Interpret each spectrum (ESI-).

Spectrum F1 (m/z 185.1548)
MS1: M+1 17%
86.1077 / 4 | 115.9210 / 6 | 141.0920 / 11 (C8H13O2- (C3H8 lost)) | 185.1549 / 100 (C11H21O2- precursor)
ID: Ion C11H21O2-, likely [M-H]- of C11H22O2; structure open. RT = 8.3 min CE 40.

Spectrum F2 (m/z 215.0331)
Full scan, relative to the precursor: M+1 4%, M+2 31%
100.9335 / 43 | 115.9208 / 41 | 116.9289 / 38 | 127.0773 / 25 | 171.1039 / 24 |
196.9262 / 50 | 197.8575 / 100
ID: Reads as inorganic or metal-containing ion. RT = 8.2 min CE 40.

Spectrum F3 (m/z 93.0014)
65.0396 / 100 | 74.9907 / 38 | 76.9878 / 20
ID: Best ion formula, uncertain: C2H5O2S-. This ion alone may not settle the call. The spectrum may be mixed. RT = 8.3 min CE 40.

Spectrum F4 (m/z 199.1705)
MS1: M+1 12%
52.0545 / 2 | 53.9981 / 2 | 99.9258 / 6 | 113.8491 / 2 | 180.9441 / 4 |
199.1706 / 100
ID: The ion is C12H23O2-. RT = 8.2 min CE 40.

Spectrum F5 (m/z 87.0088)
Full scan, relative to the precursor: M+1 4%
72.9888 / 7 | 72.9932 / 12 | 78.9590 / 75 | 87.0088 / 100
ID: Best ion formula, uncertain: C3H3O3-. May be an in-source fragment. RT = 8.2 min CE 40.

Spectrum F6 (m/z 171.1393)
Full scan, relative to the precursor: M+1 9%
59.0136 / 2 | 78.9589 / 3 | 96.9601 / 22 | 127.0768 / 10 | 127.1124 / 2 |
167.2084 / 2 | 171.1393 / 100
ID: Ion C10H19O2-, likely [M-H]- of C10H20O2; structure open. RT = 8.2 min CE 40.

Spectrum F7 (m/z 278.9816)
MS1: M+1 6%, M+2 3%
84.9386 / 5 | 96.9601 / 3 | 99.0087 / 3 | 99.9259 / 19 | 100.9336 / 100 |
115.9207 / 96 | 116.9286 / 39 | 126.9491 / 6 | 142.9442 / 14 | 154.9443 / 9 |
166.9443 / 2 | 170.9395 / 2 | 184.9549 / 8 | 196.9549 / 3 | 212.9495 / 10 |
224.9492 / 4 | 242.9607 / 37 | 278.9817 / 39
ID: Reads as inorganic or metal-containing ion. RT = 8.2 min CE 40.

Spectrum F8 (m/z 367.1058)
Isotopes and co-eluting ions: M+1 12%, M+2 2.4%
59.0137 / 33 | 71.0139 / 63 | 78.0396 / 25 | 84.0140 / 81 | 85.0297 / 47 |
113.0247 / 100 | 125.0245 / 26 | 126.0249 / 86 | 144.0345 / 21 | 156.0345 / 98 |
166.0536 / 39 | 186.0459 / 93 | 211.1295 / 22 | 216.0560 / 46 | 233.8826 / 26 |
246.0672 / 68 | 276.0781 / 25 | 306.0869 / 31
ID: Formula: undetermined. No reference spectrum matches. RT = 8.3 min CE 40.

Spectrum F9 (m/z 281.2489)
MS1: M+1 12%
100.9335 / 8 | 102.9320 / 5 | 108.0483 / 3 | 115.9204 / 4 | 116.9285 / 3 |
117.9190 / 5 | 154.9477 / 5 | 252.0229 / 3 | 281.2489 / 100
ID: Best ion formula, uncertain: C18H33O2-. RT = 8.2 min CE 40.

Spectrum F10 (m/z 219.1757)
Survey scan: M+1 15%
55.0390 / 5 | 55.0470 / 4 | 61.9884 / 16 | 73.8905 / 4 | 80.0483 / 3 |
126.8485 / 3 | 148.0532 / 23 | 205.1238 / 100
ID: Best ion formula, uncertain: C15H23O-. Much of the strong signal is not assigned to this ion. RT = 8.2 min CE 40.

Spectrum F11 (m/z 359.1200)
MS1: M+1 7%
59.0137 / 98 (C2H3O2-) | 71.0138 / 100 (C3H3O2-) | 89.0242 / 91 (C3H5O3-) | 91.0158 / 62 | 341.0401 / 68
ID: Best ion formula, uncertain: C12H23O12-. RT = 8.3 min CE 40.
Ranked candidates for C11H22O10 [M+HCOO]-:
- OCC(O)C(O)C(O)COC1OC(CO)C(O)C(O)C1O, p=40%
- 4-O-(beta-Glucopyranosyl)-ribitol, OCC(O)C(O)C(CO)OC1OC(CO)C(O)C(O)C1O, p=4%
- something else, p=56%

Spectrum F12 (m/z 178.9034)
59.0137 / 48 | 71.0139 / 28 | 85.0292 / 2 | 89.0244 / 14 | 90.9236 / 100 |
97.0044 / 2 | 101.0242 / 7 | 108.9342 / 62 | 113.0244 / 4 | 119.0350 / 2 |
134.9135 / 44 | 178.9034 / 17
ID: Reads as inorganic or metal-containing ion. The spectrum may be mixed. RT = 8.3 min CE 40.

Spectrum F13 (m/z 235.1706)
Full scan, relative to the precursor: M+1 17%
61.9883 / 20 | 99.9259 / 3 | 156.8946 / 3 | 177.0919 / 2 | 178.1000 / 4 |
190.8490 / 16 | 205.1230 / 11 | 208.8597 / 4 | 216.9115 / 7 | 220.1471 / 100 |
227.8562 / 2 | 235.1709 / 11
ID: Candidate ion formulas, none certain: C15H23O2- (41% of fragment height). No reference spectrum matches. RT = 8.3 min CE 40.

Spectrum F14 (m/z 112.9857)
68.9958 / 100 (CF3- (CO2 lost)) | 80.8856 / 8 | 85.0294 / 31
ID: [M-H]- of C2HF3O2; best candidate, uncertain: Trifluoroacetic acid, O=C(O)C(F)(F)F. Class: Carboxylic acids and derivatives. The spectrum may be mixed. RT = 8.2 min CE 40.
Ranked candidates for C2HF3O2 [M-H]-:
- Trifluoroacetic acid, O=C(O)C(F)(F)F, p=65%
- 2,2-difluoro-2-hydroxyacetyl fluoride, O=C(F)C(O)(F)F, p=6%
- 3,3,4-trifluorodioxetane, FC1OOC1(F)F, p=5%
- something else, p=24%

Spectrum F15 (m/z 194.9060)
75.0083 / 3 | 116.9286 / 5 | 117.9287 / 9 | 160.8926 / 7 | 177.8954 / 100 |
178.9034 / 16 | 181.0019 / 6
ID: Reads as inorganic or metal-containing ion. RT = 8.3 min CE 40.

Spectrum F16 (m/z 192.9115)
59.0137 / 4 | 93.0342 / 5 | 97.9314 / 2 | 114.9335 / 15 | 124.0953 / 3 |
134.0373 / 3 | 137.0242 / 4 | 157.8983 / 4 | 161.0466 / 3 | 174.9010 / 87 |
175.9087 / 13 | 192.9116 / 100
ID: Reads as inorganic or metal-containing ion. RT = 8.3 min CE 40.

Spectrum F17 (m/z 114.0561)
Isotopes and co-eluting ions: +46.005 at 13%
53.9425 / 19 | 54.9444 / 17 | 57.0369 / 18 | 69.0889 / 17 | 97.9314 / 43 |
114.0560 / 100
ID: Best ion formula, uncertain: C5H8NO2-. Much of the strong signal is not assigned to this ion. RT = 8.2 min CE 40.

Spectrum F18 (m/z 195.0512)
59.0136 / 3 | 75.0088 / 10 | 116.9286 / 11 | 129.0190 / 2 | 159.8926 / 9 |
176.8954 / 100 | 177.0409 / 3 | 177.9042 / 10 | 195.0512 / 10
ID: Best ion formula, uncertain: C6H11O7-. Much of the strong signal is not assigned to this ion. The spectrum may be mixed. RT = 8.3 min CE 40.

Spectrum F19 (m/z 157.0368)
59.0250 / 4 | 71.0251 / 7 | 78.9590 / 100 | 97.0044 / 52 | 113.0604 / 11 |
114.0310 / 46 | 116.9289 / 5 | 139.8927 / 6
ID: The ion is C4H5N4O3-. The spectrum may be mixed. RT = 8.2 min CE 40.

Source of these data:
MS platform: Thermo Q Exactive HF-X Orbitrap
Preparation in this study: Serum extracted with 10 volumes ice-cold 80% methanol with 13C6-hippuric acid internal standard; HILIC (SeQuant ZIC-pHILIC) LC-MS on Q Exactive HF-X, full MS with polarity switching; pooled QC with data-dependent MS/MS.
This injection: run type: pooled QC; method: negative ion data-dependent MS/MS; chromatography: HILIC; SeQuant ZIC- pHILIC (150 x 2.1mm,5um); material: Blood (serum)
Project: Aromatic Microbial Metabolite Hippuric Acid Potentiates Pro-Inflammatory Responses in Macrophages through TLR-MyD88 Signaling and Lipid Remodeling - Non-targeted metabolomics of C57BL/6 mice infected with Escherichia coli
